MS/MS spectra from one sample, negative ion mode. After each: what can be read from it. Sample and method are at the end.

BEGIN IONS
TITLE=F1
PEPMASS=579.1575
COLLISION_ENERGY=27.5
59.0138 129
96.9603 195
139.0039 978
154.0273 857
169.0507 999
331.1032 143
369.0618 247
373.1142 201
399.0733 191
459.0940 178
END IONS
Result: Tentative composition C23H31O17-. Confidence 0.81.
Peaks: m/z 59.0138 C2H3O2-; m/z 154.0273 C7H6O4-•; m/z 169.0507 C8H9O4-; m/z 331.1032 C14H19O9-; m/z 373.1142 C16H21O10-; m/z 399.0733 C20H15O9-; m/z 459.0940 C22H19O11-

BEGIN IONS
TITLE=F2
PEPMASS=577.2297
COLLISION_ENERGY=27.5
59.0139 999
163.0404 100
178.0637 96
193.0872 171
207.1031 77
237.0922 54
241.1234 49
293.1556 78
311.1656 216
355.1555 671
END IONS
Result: Tentative composition C29H37O12-. Confidence 0.78.
Peaks: m/z 59.0139 C2H3O2-; m/z 163.0404 C9H7O3-; m/z 193.0872 C11H13O3-; m/z 207.1031 C12H15O3-; m/z 237.0922 C16H13O2-; m/z 241.1234 C16H17O2-; m/z 293.1556 C20H21O2-; m/z 311.1656 C20H23O3-; m/z 355.1555 C21H23O5-

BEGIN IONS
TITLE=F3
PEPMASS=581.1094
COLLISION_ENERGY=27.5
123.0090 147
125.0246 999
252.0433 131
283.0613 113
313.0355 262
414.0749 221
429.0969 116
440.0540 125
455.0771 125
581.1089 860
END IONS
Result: Tentative composition C32H21O11-. Confidence 0.82.
Peaks: m/z 125.0246 C6H5O3-; m/z 252.0433 C15H8O4-•; m/z 283.0613 C16H11O5-; m/z 313.0355 C16H9O7-; m/z 414.0749 C24H14O7-•; m/z 455.0771 C26H15O8-; m/z 581.1089 C32H21O11- precursor

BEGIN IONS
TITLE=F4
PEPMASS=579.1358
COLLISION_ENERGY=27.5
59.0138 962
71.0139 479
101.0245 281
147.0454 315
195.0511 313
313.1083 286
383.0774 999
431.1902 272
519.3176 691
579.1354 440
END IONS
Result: Tentative composition C26H27O15-. Confidence 0.83.
Peaks: m/z 59.0138 C2H3O2-; m/z 71.0139 C3H3O2-; m/z 101.0245 C4H5O3-; m/z 147.0454 C9H7O2-; m/z 195.0511 C6H11O7-; m/z 313.1083 C18H17O5-; m/z 383.0774 C20H15O8-; m/z 579.1354 C26H27O15- precursor

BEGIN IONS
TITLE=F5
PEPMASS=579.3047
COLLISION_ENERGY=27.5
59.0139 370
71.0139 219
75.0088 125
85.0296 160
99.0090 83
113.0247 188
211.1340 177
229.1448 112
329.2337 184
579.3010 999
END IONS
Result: Formula candidates: C28H43N4O9- (score 0.24, explains 97%). By mass alone: 113.0247 C5H5O3-, 99.0090 C4H3O3-, 85.0296 C4H5O2-, 75.0088 C2H3O3-, 71.0139 C3H3O2-, 59.0139 C2H3O2-. Often a marker: 113.0247 (hexuronic acid or hexose fragment); isomers are possible.

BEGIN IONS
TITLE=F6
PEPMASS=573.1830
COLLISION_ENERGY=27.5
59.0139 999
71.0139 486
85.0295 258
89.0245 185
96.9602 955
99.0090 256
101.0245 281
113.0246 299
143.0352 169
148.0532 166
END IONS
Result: Tentative composition C25H33O15-. Confidence 0.89.
Peaks: m/z 59.0139 C2H3O2-; m/z 71.0139 C3H3O2-; m/z 85.0295 C4H5O2-; m/z 89.0245 C3H5O3-; m/z 99.0090 C4H3O3-; m/z 101.0245 C4H5O3-; m/z 113.0246 C5H5O3-; m/z 143.0352 C6H7O4-; m/z 148.0532 C9H8O2-•

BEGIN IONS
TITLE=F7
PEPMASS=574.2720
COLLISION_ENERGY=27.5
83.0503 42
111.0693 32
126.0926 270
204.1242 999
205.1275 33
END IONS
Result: Formula candidates: C23H44NO15- (score 0.83, explains 93%). Under C23H44NO15-: assigned ions: 204.1242 C9H18NO4-, 126.0926 C7H12NO-, 83.0503 C5H7O-.

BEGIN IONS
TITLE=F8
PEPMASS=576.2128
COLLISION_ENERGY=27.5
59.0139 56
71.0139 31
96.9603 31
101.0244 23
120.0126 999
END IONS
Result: Formula candidates: C25H38NO12S- (score 0.23, explains 95%). By mass alone: 59.0139 C2H3O2-.

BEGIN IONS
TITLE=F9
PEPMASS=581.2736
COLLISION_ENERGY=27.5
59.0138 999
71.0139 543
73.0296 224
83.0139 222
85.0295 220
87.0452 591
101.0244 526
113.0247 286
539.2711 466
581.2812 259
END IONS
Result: By mass alone: 113.0247 C5H5O3-, 101.0244 C4H5O3-, 87.0452 C4H7O2-, 85.0295 C4H5O2-, 83.0139 C4H3O2-, 73.0296 C3H5O2-, 71.0139 C3H3O2-, 59.0138 C2H3O2-. Often a marker: 113.0247 (hexuronic acid or hexose fragment); isomers are possible.

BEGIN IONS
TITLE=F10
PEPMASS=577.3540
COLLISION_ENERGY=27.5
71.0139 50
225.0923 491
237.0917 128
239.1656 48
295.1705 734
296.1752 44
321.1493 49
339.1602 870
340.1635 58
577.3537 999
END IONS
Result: Tentative composition C36H49O6-. Confidence 0.61.
Peaks: m/z 71.0139 C3H3O2-; m/z 225.0923 C15H13O2-; m/z 237.0917 C16H13O2-; m/z 239.1656 C14H23O3-; m/z 295.1705 C20H23O2-; m/z 321.1493 C21H21O3-; m/z 339.1602 C21H23O4-; m/z 577.3537 C36H49O6- precursor

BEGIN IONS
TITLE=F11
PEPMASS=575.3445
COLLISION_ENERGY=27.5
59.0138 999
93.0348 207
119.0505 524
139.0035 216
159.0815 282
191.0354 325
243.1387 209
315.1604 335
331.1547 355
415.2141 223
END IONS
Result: By mass alone: 159.0815 C11H11O-, 93.0348 C6H5O-, 59.0138 C2H3O2-. Often a marker: 93.0348 (phenolate); isomers are possible.

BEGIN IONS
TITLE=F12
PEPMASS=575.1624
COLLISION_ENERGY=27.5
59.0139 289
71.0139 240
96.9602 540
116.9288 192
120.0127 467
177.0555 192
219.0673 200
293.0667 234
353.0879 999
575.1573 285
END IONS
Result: Tentative composition C24H31O16-. Confidence 0.59.
Peaks: m/z 59.0139 C2H3O2-; m/z 71.0139 C3H3O2-; m/z 177.0555 C10H9O3-; m/z 219.0673 C12H11O4-; m/z 293.0667 C14H13O7-; m/z 353.0879 C16H17O9-; m/z 575.1573 C24H31O16- precursor

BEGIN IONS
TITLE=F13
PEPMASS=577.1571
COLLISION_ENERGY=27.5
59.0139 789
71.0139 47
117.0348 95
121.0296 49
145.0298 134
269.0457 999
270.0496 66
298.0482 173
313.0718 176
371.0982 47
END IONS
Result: [M-H]- of C27H30O14; probably Rhoifolin, CC1OC(OC2C(Oc3cc(O)c4c(=O)cc(-c5ccc(O)cc5)oc4c3)OC(CO)C(O)C2O)C(O)C(O)C1O or a near isomer. Confidence 0.87.
Candidates for C27H30O14 [M-H]-, with the chance of each: Rhoifolin, CC1OC(OC2C(Oc3cc(O)c4c(=O)cc(-c5ccc(O)cc5)oc4c3)OC(CO)C(O)C2O)C(O)C(O)C1O (46%); Isorhoifolin, CC1OC(OCC2OC(Oc3cc(O)c4c(=O)cc(-c5ccc(O)cc5)oc4c3)C(O)C(O)C2O)C(O)C(O)C1O (4%); something else (50%)
Peaks: m/z 59.0139 C2H3O2-; m/z 71.0139 C3H3O2-; m/z 117.0348 C8H5O-; m/z 121.0296 C7H5O2-; m/z 145.0298 C9H5O2-; m/z 269.0457 C15H9O5-; m/z 298.0482 C16H10O6-•; m/z 313.0718 C17H13O6-; m/z 371.0982 C16H19O10-

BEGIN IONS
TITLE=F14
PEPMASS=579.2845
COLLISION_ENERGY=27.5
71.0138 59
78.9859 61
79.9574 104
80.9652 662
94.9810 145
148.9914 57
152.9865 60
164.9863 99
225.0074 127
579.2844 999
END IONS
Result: Likely the lipid SQMG 18:2 (C27H48O11S, [M-H]-). Confidence 0.85.
Peaks: m/z 71.0138 C3H3O2-; m/z 78.9859 CH3O2S-; m/z 80.9652 HO3S-; m/z 94.9810 CH3O3S-; m/z 148.9914 C4H5O4S-; m/z 152.9865 C3H5O5S-; m/z 164.9863 C4H5O5S-; m/z 225.0074 C6H9O7S-; m/z 579.2844 C27H47O11S- precursor

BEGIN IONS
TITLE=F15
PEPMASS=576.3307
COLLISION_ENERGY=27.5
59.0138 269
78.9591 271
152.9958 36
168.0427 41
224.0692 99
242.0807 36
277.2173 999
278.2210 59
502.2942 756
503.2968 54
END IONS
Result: Ion C28H51NO9P-, likely [M+CH3COO]- of C26H48NO7P; structure open. Confidence 0.85.
Peaks: m/z 59.0138 C2H3O2-; m/z 78.9591 O3P-; m/z 168.0427 C4H11NO4P-; m/z 224.0692 C7H15NO5P-; m/z 277.2173 C18H29O2-; m/z 502.2942 C25H45NO7P- (loss of C3H6O2)

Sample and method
Study organism: Amorpha fruticosa
Acquired on: Q Exactive
Study: Reference metabolome of Amorpha fruticosa, several tissues, redundant spectra removed
